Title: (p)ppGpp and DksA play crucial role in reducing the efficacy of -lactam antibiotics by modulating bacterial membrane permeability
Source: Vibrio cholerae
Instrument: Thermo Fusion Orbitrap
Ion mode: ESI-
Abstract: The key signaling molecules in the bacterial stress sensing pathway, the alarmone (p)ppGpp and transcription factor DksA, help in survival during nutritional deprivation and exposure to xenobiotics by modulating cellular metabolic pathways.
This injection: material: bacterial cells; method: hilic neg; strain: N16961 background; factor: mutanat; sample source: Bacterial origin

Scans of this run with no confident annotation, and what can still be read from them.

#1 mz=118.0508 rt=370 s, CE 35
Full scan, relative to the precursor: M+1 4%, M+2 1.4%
59.0135[69] C2H3O2- (C2H5NO lost);74.0244[100] C2H4NO2- (C2H4O lost);78.1651[5];81.7650[5];111.5717[5];118.0504[12] C4H8NO3- precursor
-> C4H8NO3-; most likely C4H9NO3 as [M-H]-. No structure assigned. Estimated probability 0.93.
Ranked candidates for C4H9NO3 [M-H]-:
- N-hydroxy-N-(1-hydroxyethyl)acetamide, CC(=O)N(O)C(C)O: 0.06
- N,3-dihydroxybutanamide, CC(O)CC(=O)NO: 0.05
- 3-nitro-2-butanol, CC(O)C(C)[N+](=O)[O-]: 0.03
- other: 0.86

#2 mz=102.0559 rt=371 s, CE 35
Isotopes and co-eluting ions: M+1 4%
59.0134[100] C2H3O2- (C2H5N lost);60.4480[35];68.1015[31];102.0557[63] C4H8NO2- precursor
-> C4H8NO2-; most likely C4H9NO2 as [M-H]-. No structure assigned. This scan alone may not settle the call. Estimated probability 0.77.

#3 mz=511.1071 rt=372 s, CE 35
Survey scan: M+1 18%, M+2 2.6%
78.9587[15] O3P-;96.9693[100] H2O4P-;168.9903[36] C3H6O6P-
-> C15H28O17P-; most likely C15H29O17P as [M-H]-. No structure assigned. Estimated probability 0.75.

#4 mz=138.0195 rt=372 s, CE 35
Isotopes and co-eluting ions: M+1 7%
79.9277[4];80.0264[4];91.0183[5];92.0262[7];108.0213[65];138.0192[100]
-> C6H4NO3-; most likely C6H5NO3 as [M-H]-. No structure assigned.

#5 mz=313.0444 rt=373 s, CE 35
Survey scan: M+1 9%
57.0341[1];78.9587[60] O3P-;89.9269[1];96.9693[100] H2O4P-;101.0242[2];101.0350[4] C3H5N2O2-;115.0509[2];124.1496[1];138.9797[18] C2H4O5P- (C6H10N2O4 lost);184.0011[1];218.1076[1];228.1149[1];253.2169[6];313.0443[6] C8H14N2O9P- precursor
-> Tentatively Phosphoribosyl-N-formylglycineamide, O=CNCC(=O)NC1OC(COP(=O)(O)O)C(O)C1O (C8H15N2O9P, [M-H]-). Estimated probability 0.67.
Ranked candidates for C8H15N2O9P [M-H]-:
- Phosphoribosyl-N-formylglycineamide, O=CNCC(=O)NC1OC(COP(=O)(O)O)C(O)C1O: 0.67
- O=CNCC(=O)NC1OCC(O)C(O)C1OP(=O)(O)O: 0.03
- other: 0.30

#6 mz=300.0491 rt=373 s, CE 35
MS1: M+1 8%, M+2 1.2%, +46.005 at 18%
78.9587[100] O3P-;96.9692[10] H2O4P-;300.0485[12] C8H15NO9P- precursor
-> Tentatively N-Acetyl-D-Glucosamine 6-Phosphate, CC(=O)NC1C(O)OC(COP(=O)(O)O)C(O)C1O (C8H16NO9P, [M-H]-). Likely class: Organooxygen compounds. Estimated probability 0.60.
Ranked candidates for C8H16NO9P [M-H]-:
- N-Acetyl-D-Glucosamine 6-Phosphate, CC(=O)NC1C(O)OC(COP(=O)(O)O)C(O)C1O: 0.60
- CC(=O)NC(C=O)C(O)C(O)C(O)COP(=O)(O)O: 0.07
- other: 0.33

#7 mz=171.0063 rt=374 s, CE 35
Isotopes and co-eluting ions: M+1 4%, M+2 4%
78.9587[100] O3P- (C3H8O3 lost);96.9692[5] H2O4P- (C3H6O2 lost);171.0059[3] C3H8O6P- precursor
-> Tentatively Glycerol 3-phosphate, O=P(O)(O)OCC(O)CO (C3H9O6P, [M-H]-). Estimated probability 0.53.
Ranked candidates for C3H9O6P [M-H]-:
- Glycerol 3-phosphate, O=P(O)(O)OCC(O)CO: 0.53
- Glycerol 2-phosphate, O=P(O)(O)OC(CO)CO: 0.23
- other: 0.24

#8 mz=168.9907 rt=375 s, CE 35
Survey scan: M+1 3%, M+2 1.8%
78.9587[100] O3P- (C3H6O3 lost);96.9692[65] H2O4P- (C3H4O2 lost)
-> Tentatively Glyceraldehyde 3-phosphate, O=CC(O)COP(=O)(O)O (C3H7O6P, [M-H]-). Estimated probability 0.61.
Ranked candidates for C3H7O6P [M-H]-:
- Glyceraldehyde 3-phosphate, O=CC(O)COP(=O)(O)O: 0.61
- other: 0.39

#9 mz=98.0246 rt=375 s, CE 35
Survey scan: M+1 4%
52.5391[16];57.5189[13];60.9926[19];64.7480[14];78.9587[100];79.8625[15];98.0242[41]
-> Tentative composition C4H4NO2-. Possibly formed in the source. Much of the strong signal is not assigned to this ion.

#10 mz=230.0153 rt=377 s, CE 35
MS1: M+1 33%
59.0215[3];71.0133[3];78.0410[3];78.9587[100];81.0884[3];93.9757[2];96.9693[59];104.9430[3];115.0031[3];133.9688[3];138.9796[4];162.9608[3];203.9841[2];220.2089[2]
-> Tentatively Ribose-5-phosphate, O=CC(O)C(O)C(O)COP(=O)(O)O (C5H11O8P, [M-H]-). What was isolated is the M+1 isotope of that ion. Estimated probability 0.55.

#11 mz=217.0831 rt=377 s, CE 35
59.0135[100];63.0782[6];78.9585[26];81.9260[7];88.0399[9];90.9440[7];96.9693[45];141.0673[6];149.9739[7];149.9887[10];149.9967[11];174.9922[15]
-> The ion is C8H13N2O5-. Much of the strong signal is not assigned to this ion. The spectrum may be mixed.

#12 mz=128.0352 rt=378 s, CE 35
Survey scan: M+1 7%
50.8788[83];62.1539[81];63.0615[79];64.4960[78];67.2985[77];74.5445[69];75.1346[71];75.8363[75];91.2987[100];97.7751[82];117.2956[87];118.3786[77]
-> The ion is C5H6NO3-. This scan alone may not settle the call. Much of the strong signal is not assigned to this ion.

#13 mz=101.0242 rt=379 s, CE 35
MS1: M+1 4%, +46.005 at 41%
57.0342[16] C3H5O- (CO2 lost);57.5981[10];59.0135[100] C2H3O2- (C2H2O lost);60.0167[17];64.6969[11]
-> The ion is C4H5O3-. Estimated probability 1.00.

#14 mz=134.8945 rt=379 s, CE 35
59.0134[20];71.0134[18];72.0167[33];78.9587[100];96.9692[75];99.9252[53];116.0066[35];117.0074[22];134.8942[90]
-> Likely inorganic or metal-containing ion. Estimated probability 0.80. The spectrum may be mixed.

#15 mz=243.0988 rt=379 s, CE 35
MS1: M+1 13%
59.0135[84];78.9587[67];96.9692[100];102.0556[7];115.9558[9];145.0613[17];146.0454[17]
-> The ion is C10H15N2O5-. This scan alone may not settle the call. Much of the strong signal is not assigned to this ion.
